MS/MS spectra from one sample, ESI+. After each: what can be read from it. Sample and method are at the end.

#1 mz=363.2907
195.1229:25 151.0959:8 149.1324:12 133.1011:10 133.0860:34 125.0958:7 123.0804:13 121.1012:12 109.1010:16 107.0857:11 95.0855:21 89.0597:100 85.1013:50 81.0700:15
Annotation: Ion formula probably C23H39O3+. A better scan would help confirm this. Confidence 0.59. Elutes at 377 s.
Peaks: 149.1324: C11H17+; 133.1011: C10H13+; 125.0958: C8H13O+; 123.0804: C8H11O+; 121.1012: C9H13+; 109.1010: C8H13+; 107.0857: C8H11+; 95.0855: C7H11+; 85.1013: C6H13+; 81.0700: C6H9+

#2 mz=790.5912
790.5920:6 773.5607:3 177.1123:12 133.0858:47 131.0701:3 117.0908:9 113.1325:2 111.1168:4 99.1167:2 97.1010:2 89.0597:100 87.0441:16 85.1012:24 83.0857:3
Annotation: Likely formula C39H80O14 ([M+NH4]+, ion C39H84NO14+). Confidence 0.84. Elutes at 385 s.
Ranked candidates for C39H80O14 [M+NH4]+: 0.45 CCCCCCCCCCCCCOCCOCCOCCOCCOCCOCCOCCOCCOCCOCCOCCOCCOCCO; 0.05 CC(C)CCCCCCCCCCOCCOCCOCCOCCOCCOCCOCCOCCOCCOCCOCCOCCOCCO; 0.50 not listed
Peaks: 790.5920: C39H84NO14+ (precursor); 177.1123: C8H17O4+; 133.0858: C6H13O3+; 117.0908: C6H13O2+; 89.0597: C4H9O2+; 87.0441: C4H7O2+; 85.1012: C6H13+

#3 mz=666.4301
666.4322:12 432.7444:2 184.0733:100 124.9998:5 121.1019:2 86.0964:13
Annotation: Tentatively the lipid PC 25:1;O2 (C33H64NO10P, [M+H]+). Confidence 0.69. Elutes at 382 s.
Peaks: 666.4322: C33H65NO10P+ (precursor); 184.0733: C5H15NO4P+; 124.9998: C2H6O4P+; 86.0964: C5H12N+

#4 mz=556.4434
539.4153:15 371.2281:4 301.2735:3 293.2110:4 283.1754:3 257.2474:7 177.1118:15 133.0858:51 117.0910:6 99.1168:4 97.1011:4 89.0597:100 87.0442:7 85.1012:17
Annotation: [M+NH4]+ of C28H58O9; a weak lead is Octaethylene glycol monododecyl ether, CCCCCCCCCCCCOCCOCCOCCOCCOCCOCCOCCOCCO or something close to it. Class: Organooxygen compounds. Confidence 0.58. Elutes at 394 s.
Ranked candidates for C28H58O9 [M+NH4]+: 0.58 Octaethylene glycol monododecyl ether, CCCCCCCCCCCCOCCOCCOCCOCCOCCOCCOCCOCCO; 0.42 not listed
Peaks: 539.4153: C28H59O9+ (loss of NH3); 371.2281: C16H35O9+ (loss of C12H27N); 293.2110: C18H29O3+; 257.2474: C16H33O2+; 177.1118: C8H17O4+; 133.0858: C6H13O3+; 117.0910: C6H13O2+; 99.1168: C7H15+; 97.1011: C7H13+; 89.0597: C4H9O2+; 87.0442: C4H7O2+; 85.1012: C6H13+

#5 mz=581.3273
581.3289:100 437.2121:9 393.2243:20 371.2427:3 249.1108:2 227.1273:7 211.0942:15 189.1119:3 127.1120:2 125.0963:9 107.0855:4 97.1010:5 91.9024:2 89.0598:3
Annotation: Ion formula probably C29H50NaO10+. Elutes at 378 s.
Peaks: 581.3289: C29H50NaO10+ (precursor); 393.2243: C20H34NaO6+ (loss of C9H16O4); 371.2427: C20H35O6+; 227.1273: C12H19O4+; 211.0942: C9H16NaO4+; 189.1119: C9H17O4+; 127.1120: C8H15O+; 125.0963: C8H13O+; 107.0855: C8H11+; 97.1010: C7H13+; 89.0598: C4H9O2+

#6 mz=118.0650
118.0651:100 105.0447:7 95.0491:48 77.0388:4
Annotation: Ion formula probably C8H8N+. Elutes at 364 s.

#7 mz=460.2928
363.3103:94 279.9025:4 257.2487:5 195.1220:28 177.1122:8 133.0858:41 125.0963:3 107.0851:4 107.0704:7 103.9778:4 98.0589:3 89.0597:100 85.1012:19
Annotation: [M+NH4]+ of C20H42O8S; probably CCCCCCCCCCCCOCCOCCOCCOCCOS(=O)(=O)O or a near isomer. Class: Organic sulfuric acids and derivatives. Confidence 0.75. Elutes at 363 s.
Ranked candidates for C20H42O8S [M+NH4]+: 0.75 CCCCCCCCCCCCOCCOCCOCCOCCOS(=O)(=O)O; 0.25 not listed
Peaks: 363.3103: C20H43O5+ (loss of H3NO3S); 195.1220: C8H19O5+; 177.1122: C8H17O4+; 133.0858: C6H13O3+; 107.0851: C8H11+; 107.0704: C4H11O3+; 89.0597: C4H9O2+; 85.1012: C6H13+

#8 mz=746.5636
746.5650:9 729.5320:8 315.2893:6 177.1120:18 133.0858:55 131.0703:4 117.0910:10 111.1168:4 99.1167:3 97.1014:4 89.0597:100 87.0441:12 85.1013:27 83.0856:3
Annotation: [M+NH4]+ of C37H76O13; a weak lead is CCCCCCCCCCCCCOCCOCCOCCOCCOCCOCCOCCOCCOCCOCCOCCOCCO or something close to it. Confidence 0.51. Elutes at 389 s.
Ranked candidates for C37H76O13 [M+NH4]+: 0.37 CCCCCCCCCCCCCOCCOCCOCCOCCOCCOCCOCCOCCOCCOCCOCCOCCO; 0.04 CC(C)CCCCCCCCCCOCCOCCOCCOCCOCCOCCOCCOCCOCCOCCOCCOCCO; 0.59 not listed
Peaks: 746.5650: C37H80NO13+ (precursor); 315.2893: C19H39O3+; 177.1120: C8H17O4+; 133.0858: C6H13O3+; 131.0703: C6H11O3+; 117.0910: C6H13O2+; 97.1014: C7H13+; 89.0597: C4H9O2+; 87.0441: C4H7O2+; 85.1013: C6H13+

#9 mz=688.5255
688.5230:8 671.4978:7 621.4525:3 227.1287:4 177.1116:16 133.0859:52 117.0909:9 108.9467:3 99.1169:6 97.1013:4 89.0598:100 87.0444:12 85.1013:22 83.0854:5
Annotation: Small ions: 133.0859 C6H13O3+, 117.0909 C6H13O2+, 99.1169 C7H15+, 89.0598 C4H9O2+, 87.0444 C4H7O2+, 85.1013 C6H13+, 83.0854 C6H11+. Possible markers: 133.0859 (polyethylene glycol unit), 89.0598 (polyethylene glycol unit). Elutes at 372 s.

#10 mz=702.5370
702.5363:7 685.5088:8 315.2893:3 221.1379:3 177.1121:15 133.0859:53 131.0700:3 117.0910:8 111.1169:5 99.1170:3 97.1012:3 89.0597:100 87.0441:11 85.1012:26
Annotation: Likely formula C35H72O12 ([M+NH4]+, ion C35H76NO12+). Class: Organooxygen compounds. Confidence 0.80. Elutes at 390 s.
Ranked candidates for C35H72O12 [M+NH4]+: 0.47 CCCCCCCCCCCCCOCCOCCOCCOCCOCCOCCOCCOCCOCCOCCOCCO; 0.04 CC(C)CCCCCCCCCCOCCOCCOCCOCCOCCOCCOCCOCCOCCOCCOCCO; 0.49 not listed
Peaks: 702.5363: C35H76NO12+ (precursor); 685.5088: C35H73O12+ (loss of NH3); 177.1121: C8H17O4+; 133.0859: C6H13O3+; 117.0910: C6H13O2+; 111.1169: C8H15+; 89.0597: C4H9O2+; 87.0441: C4H7O2+; 85.1012: C6H13+

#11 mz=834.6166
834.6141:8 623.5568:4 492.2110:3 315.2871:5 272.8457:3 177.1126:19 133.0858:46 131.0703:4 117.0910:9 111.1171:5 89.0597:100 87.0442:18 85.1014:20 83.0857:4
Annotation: [M+NH4]+ of C41H84O15; a weak lead is CCCCCCCCCCCCCOCCOCCOCCOCCOCCOCCOCCOCCOCCOCCOCCOCCOCCOCCO or something close to it. Class: Organooxygen compounds. Confidence 0.51. Elutes at 389 s.
Ranked candidates for C41H84O15 [M+NH4]+: 0.37 CCCCCCCCCCCCCOCCOCCOCCOCCOCCOCCOCCOCCOCCOCCOCCOCCOCCOCCO; 0.05 CC(C)CCCCCCCCCCOCCOCCOCCOCCOCCOCCOCCOCCOCCOCCOCCOCCOCCOCCO; 0.58 not listed
Peaks: 834.6141: C41H88NO15+ (precursor); 177.1126: C8H17O4+; 133.0858: C6H13O3+; 131.0703: C6H11O3+; 117.0910: C6H13O2+; 111.1171: C8H15+; 89.0597: C4H9O2+; 87.0442: C4H7O2+; 85.1014: C6H13+; 83.0857: C6H11+

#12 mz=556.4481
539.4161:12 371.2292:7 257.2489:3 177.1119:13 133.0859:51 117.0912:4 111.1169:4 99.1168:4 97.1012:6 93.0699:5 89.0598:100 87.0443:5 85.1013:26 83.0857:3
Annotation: Small ions: 133.0859 C6H13O3+, 97.1012 C7H13+, 89.0598 C4H9O2+, 85.1013 C6H13+. Possible markers: 133.0859 (polyethylene glycol unit), 89.0598 (polyethylene glycol unit). Elutes at 372 s.

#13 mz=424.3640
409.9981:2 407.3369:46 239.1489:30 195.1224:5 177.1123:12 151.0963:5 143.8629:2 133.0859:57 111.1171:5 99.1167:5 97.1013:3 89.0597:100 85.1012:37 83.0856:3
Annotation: [M+NH4]+ of C22H46O6; probably Laureth-5, CCCCCCCCCCCCOCCOCCOCCOCCOCCO or a near isomer. Confidence 0.81. Elutes at 376 s.
Ranked candidates for C22H46O6 [M+NH4]+: 0.81 Laureth-5, CCCCCCCCCCCCOCCOCCOCCOCCOCCO; 0.19 not listed
Peaks: 407.3369: C22H47O6+ (loss of NH3); 239.1489: C10H23O6+ (loss of C12H27N); 195.1224: C8H19O5+; 151.0963: C6H15O4+; 111.1171: C8H15+; 99.1167: C7H15+; 85.1012: C6H13+

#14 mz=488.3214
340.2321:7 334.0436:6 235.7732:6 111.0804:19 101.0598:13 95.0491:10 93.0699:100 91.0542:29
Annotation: Ion formula probably C25H46NO8+. This ion alone may not settle the call. Confidence 0.72. Elutes at 356 s.
Peaks: 340.2321: C15H34NO7+ (loss of C10H12O); 111.0804: C7H11O+; 101.0598: C5H9O2+; 95.0491: C6H7O+; 93.0699: C7H9+; 91.0542: C7H7+

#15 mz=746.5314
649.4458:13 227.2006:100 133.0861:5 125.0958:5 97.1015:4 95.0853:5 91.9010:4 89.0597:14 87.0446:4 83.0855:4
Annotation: Ranked ion formulas (unconfirmed): C40H77NO9P+, score 0.48; C42H72N3O8+, score 0.14. Small ions: 133.0861 C6H13O3+, 125.0958 C8H13O+, 95.0853 C7H11+, 89.0597 C4H9O2+. Elutes at 373 s.

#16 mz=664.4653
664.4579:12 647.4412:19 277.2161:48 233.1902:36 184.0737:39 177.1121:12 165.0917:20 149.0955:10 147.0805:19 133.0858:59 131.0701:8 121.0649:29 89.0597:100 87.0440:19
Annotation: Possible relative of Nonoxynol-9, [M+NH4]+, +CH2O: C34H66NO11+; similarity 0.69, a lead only. Small ions: 133.0858 C6H13O3+, 131.0701 C6H11O3+, 121.0649 C8H9O+, 89.0597 C4H9O2+, 87.0440 C4H7O2+. Possible markers: 133.0858 (polyethylene glycol unit), 89.0597 (polyethylene glycol unit). Elutes at 360 s.

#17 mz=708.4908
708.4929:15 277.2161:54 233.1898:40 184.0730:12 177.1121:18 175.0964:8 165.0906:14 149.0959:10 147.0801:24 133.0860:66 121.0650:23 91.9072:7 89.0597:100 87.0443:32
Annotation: [M+NH4]+ of C36H66O12; best candidate, uncertain: Octoxynol-11, CC(C)(C)CC(C)(C)c1ccc(OCCOCCOCCOCCOCCOCCOCCOCCOCCOCCOCCO)cc1. Confidence 0.56. Elutes at 359 s.
Ranked candidates for C36H66O12 [M+NH4]+: 0.56 Octoxynol-11, CC(C)(C)CC(C)(C)c1ccc(OCCOCCOCCOCCOCCOCCOCCOCCOCCOCCOCCO)cc1; 0.08 CCCCCCCCc1ccc(OCCOCCOCCOCCOCCOCCOCCOCCOCCOCCOCCO)cc1; 0.36 not listed
Peaks: 708.4929: C36H70NO12+ (precursor); 277.2161: C18H29O2+; 233.1898: C16H25O+; 184.0730: C9H12O4+•; 177.1121: C8H17O4+; 175.0964: C8H15O4+; 165.0906: C10H13O2+; 149.0959: C10H13O+; 147.0801: C10H11O+; 133.0860: C6H13O3+; 121.0650: C8H9O+; 89.0597: C4H9O2+; 87.0443: C4H7O2+

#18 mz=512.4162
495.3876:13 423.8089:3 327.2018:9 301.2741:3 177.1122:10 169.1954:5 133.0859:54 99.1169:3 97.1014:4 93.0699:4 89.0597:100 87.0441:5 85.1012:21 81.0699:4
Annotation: [M+NH4]+ of C26H54O8; a weak lead is Dodecylheptaglycol, CCCCCCCCCCCCOCCOCCOCCOCCOCCOCCOCCO or something close to it. Class: Organooxygen compounds. Confidence 0.69. Elutes at 382 s.
Ranked candidates for C26H54O8 [M+NH4]+: 0.69 Dodecylheptaglycol, CCCCCCCCCCCCOCCOCCOCCOCCOCCOCCOCCO; 0.31 not listed
Peaks: 495.3876: C26H55O8+ (loss of NH3); 327.2018: C14H31O8+ (loss of C12H27N); 177.1122: C8H17O4+; 169.1954: C12H25+; 133.0859: C6H13O3+; 97.1014: C7H13+; 89.0597: C4H9O2+; 87.0441: C4H7O2+; 85.1012: C6H13+; 81.0699: C6H9+

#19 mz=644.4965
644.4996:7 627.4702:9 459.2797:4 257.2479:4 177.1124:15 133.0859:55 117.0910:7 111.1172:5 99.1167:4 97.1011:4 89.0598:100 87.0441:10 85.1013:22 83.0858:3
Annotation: [M+NH4]+ of C32H66O11; a weak lead is CCCCCCCCCCCCOCCOCCOCCOCCOCCOCCOCCOCCOCCOCCO or something close to it. Class: Organooxygen compounds. Confidence 0.67. Elutes at 372 s.
Ranked candidates for C32H66O11 [M+NH4]+: 0.67 CCCCCCCCCCCCOCCOCCOCCOCCOCCOCCOCCOCCOCCOCCO; 0.03 CC(C)CC(C)CC(CC(C)C)OCCOCCOCCOCCOCCOCCOCCOCCOCCOCCO; 0.30 not listed
Peaks: 644.4996: C32H70NO11+ (precursor); 459.2797: C20H43O11+ (loss of C12H27N); 177.1124: C8H17O4+; 133.0859: C6H13O3+; 117.0910: C6H13O2+; 111.1172: C8H15+; 99.1167: C7H15+; 97.1011: C7H13+; 89.0598: C4H9O2+; 87.0441: C4H7O2+; 85.1013: C6H13+

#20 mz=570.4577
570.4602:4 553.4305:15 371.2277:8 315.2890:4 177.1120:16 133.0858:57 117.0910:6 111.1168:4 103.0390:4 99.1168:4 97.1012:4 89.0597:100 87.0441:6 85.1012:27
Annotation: Likely formula C29H60O9 ([M+NH4]+, ion C29H64NO9+). Confidence 0.98. Elutes at 393 s.
Ranked candidates for C29H60O9 [M+NH4]+: 0.24 CCCCCCCCCCCCCOCCOCCOCCOCCOCCOCCOCCOCCO; 0.04 CCCCCCCCCCCCOCCOCCOCCOCCOCCOCCOCCOCCOC; 0.03 CC(C)CCCCCCCCCCOCCOCCOCCOCCOCCOCCOCCOCCO; 0.69 not listed
Peaks: 570.4602: C29H64NO9+ (precursor); 553.4305: C29H61O9+ (loss of NH3); 371.2277: C16H35O9+ (loss of C13H29N); 177.1120: C8H17O4+; 133.0858: C6H13O3+; 117.0910: C6H13O2+; 111.1168: C8H15+; 89.0597: C4H9O2+; 87.0441: C4H7O2+; 85.1012: C6H13+

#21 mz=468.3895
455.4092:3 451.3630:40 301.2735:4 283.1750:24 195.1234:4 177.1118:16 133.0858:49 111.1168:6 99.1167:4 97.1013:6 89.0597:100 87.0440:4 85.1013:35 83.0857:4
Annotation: Likely formula C24H50O7 ([M+NH4]+, ion C24H54NO7+). Confidence 0.81. Elutes at 375 s.
Ranked candidates for C24H50O7 [M+NH4]+: 0.38 Hexaethylene glycol monododecyl ether, CCCCCCCCCCCCOCCOCCOCCOCCOCCOCCO; 0.05 CCCCCCCCCCC(C)OCCOCCOCCOCCOCCOCCO (in silico); 0.57 not listed
Peaks: 451.3630: C24H51O7+ (loss of NH3); 283.1750: C12H27O7+ (loss of C12H27N); 111.1168: C8H15+; 97.1013: C7H13+; 85.1013: C6H13+

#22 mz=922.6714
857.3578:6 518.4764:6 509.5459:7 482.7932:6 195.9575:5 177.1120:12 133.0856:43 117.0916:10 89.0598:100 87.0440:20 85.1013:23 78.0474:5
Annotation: Likely formula C45H92O17 ([M+NH4]+, ion C45H96NO17+). Class: Organooxygen compounds. A better scan would help confirm this. Confidence 0.80. Elutes at 384 s.
Ranked candidates for C45H92O17 [M+NH4]+: 0.12 CCCCCCCCCCOCC(C)OCC(C)OCC(C)OCCOCCOCCOCCOCCOCCOCCOCCOCCOCCOCCOCCOCCO (in silico); 0.88 not listed
Peaks: 518.4764: C30H64NO5+; 177.1120: C8H17O4+; 133.0856: C6H13O3+; 117.0916: C6H13O2+; 89.0598: C4H9O2+; 87.0440: C4H7O2+; 85.1013: C6H13+

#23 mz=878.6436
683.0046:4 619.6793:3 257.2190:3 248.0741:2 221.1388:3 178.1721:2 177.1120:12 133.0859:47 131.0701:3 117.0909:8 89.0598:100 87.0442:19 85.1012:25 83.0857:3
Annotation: [M+NH4]+ of C43H88O16; a weak lead is CCCCCCCCCCCCCOCCOCCOCCOCCOCCOCCOCCOCCOCCOCCOCCOCCOCCOCCOCCO or something close to it. Class: Organooxygen compounds. Confidence 0.52. Elutes at 384 s.
Ranked candidates for C43H88O16 [M+NH4]+: 0.14 CCCCCCCCCCCCCOCCOCCOCCOCCOCCOCCOCCOCCOCCOCCOCCOCCOCCOCCOCCO; 0.86 not listed
Peaks: 177.1120: C8H17O4+; 133.0859: C6H13O3+; 117.0909: C6H13O2+; 89.0598: C4H9O2+; 87.0442: C4H7O2+; 85.1012: C6H13+

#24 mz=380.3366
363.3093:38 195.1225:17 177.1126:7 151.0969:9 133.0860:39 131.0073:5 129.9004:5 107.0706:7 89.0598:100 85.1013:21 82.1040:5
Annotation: [M+NH4]+ of C20H42O5; probably 3,6,9,12-Tetraoxatetracosan-1-ol, CCCCCCCCCCCCOCCOCCOCCOCCO or a near isomer. Class: Organooxygen compounds. Confidence 0.82. Elutes at 363 s.
Ranked candidates for C20H42O5 [M+NH4]+: 0.82 3,6,9,12-Tetraoxatetracosan-1-ol, CCCCCCCCCCCCOCCOCCOCCOCCO; 0.06 2-[2-[2-[2-(3-methylundecoxy)ethoxy]ethoxy]ethoxy]ethanol, CCCCCCCCC(C)CCOCCOCCOCCOCCO; 0.12 not listed
Peaks: 363.3093: C20H43O5+ (loss of NH3); 195.1225: C8H19O5+ (loss of C12H27N); 151.0969: C6H15O4+; 107.0706: C4H11O3+; 85.1013: C6H13+

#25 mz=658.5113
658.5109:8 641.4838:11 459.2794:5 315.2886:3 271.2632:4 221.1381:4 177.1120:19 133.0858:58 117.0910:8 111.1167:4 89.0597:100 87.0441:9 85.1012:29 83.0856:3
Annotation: [M+NH4]+ of C33H68O11; a weak lead is C13-Alcohol-10-ethoxylate, CCCCCCCCCCCCCOCCOCCOCCOCCOCCOCCOCCOCCOCCOCCO or something close to it. Confidence 0.52. Elutes at 391 s.
Ranked candidates for C33H68O11 [M+NH4]+: 0.41 C13-Alcohol-10-ethoxylate, CCCCCCCCCCCCCOCCOCCOCCOCCOCCOCCOCCOCCOCCOCCO; 0.05 CC(C)CCCCCCCCCCOCCOCCOCCOCCOCCOCCOCCOCCOCCOCCO; 0.54 not listed
Peaks: 658.5109: C33H72NO11+ (precursor); 641.4838: C33H69O11+ (loss of NH3); 459.2794: C20H43O11+ (loss of C13H29N); 177.1120: C8H17O4+; 133.0858: C6H13O3+; 117.0910: C6H13O2+; 111.1167: C8H15+; 89.0597: C4H9O2+; 87.0441: C4H7O2+; 85.1012: C6H13+

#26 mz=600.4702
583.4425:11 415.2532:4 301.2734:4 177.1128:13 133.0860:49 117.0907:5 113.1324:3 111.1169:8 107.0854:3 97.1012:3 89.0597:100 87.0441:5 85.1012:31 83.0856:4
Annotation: [M+NH4]+ of C30H62O10; a weak lead is CCCCCCCCCCOCC(C)OCC(C)OCCOCCOCCOCCOCCOCCOCCO or something close to it. Class: Organooxygen compounds. Confidence 0.50. Elutes at 372 s.
Ranked candidates for C30H62O10 [M+NH4]+: 0.50 CCCCCCCCCCOCC(C)OCC(C)OCCOCCOCCOCCOCCOCCOCCO; 0.03 Polidocanol, CCCCCCCCCCCCOCCOCCOCCOCCOCCOCCOCCOCCOCCO; 0.47 not listed
Peaks: 583.4425: C30H63O10+ (loss of NH3); 415.2532: C18H39O10+ (loss of C12H27N); 177.1128: C8H17O4+; 133.0860: C6H13O3+; 117.0907: C6H13O2+; 111.1169: C8H15+; 89.0597: C4H9O2+; 87.0441: C4H7O2+; 85.1012: C6H13+

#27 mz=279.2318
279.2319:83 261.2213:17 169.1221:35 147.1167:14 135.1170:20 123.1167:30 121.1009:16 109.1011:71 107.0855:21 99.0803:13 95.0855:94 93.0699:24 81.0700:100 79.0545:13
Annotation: Likely the lipid FA 18:3 (C18H30O2, [M+H]+). Confidence 0.81. Elutes at 380 s.
Peaks: 279.2319: C18H31O2+ (precursor); 261.2213: C18H29O+ (loss of H2O); 169.1221: C10H17O2+ (loss of C8H14); 147.1167: C11H15+ (loss of C7H16O2); 135.1170: C10H15+ (loss of C8H16O2); 123.1167: C9H15+ (loss of C9H16O2); 121.1009: C9H13+ (loss of C9H18O2); 109.1011: C8H13+ (loss of C10H18O2); 107.0855: C8H11+ (loss of C10H20O2); 99.0803: C6H11O+ (loss of C12H20O); 95.0855: C7H11+ (loss of C11H20O2); 93.0699: C7H9+ (loss of C11H22O2); 81.0700: C6H9+ (loss of C12H22O2); 79.0545: C6H7+

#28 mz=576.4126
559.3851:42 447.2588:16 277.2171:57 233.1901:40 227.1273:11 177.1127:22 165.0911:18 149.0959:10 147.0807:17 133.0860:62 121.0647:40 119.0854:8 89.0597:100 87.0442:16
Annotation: [M+NH4]+ of C30H54O9; best candidate, uncertain: Anapoe-X-114, CC(C)(C)CC(C)(C)c1ccc(OCCOCCOCCOCCOCCOCCOCCOCCO)cc1. Confidence 0.52. Elutes at 361 s.
Ranked candidates for C30H54O9 [M+NH4]+: 0.52 Anapoe-X-114, CC(C)(C)CC(C)(C)c1ccc(OCCOCCOCCOCCOCCOCCOCCOCCO)cc1; 0.11 CCCCCCCCc1ccc(OCCOCCOCCOCCOCCOCCOCCOCCO)cc1; 0.37 not listed
Peaks: 559.3851: C30H55O9+ (loss of NH3); 447.2588: C22H39O9+ (loss of C8H19N); 277.2171: C18H29O2+; 233.1901: C16H25O+; 227.1273: C12H19O4+; 177.1127: C8H17O4+; 165.0911: C10H13O2+; 149.0959: C10H13O+; 147.0807: C10H11O+; 133.0860: C6H13O3+; 121.0647: C8H9O+; 119.0854: C9H11+; 89.0597: C4H9O2+; 87.0442: C4H7O2+

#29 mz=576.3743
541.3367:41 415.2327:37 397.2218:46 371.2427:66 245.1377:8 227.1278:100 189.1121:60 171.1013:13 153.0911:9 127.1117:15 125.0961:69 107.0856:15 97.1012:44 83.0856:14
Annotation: Ion formula probably C29H54NO10+. Elutes at 378 s.
Peaks: 541.3367: C29H49O9+ (loss of H2O + NH3); 415.2327: C21H35O8+ (loss of C8H19NO2); 371.2427: C20H35O6+; 245.1377: C12H21O5+; 227.1278: C12H19O4+; 189.1121: C9H17O4+; 171.1013: C9H15O3+; 153.0911: C9H13O2+; 127.1117: C8H15O+; 125.0961: C8H13O+; 107.0856: C8H11+; 97.1012: C7H13+; 83.0856: C6H11+

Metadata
Source given for the study: Homo sapiens
Acquired on: Q Exactive
Material: surface swab
Setting: house
Extract: ethanol
Dataset: Homechem LCMS data
Keywords: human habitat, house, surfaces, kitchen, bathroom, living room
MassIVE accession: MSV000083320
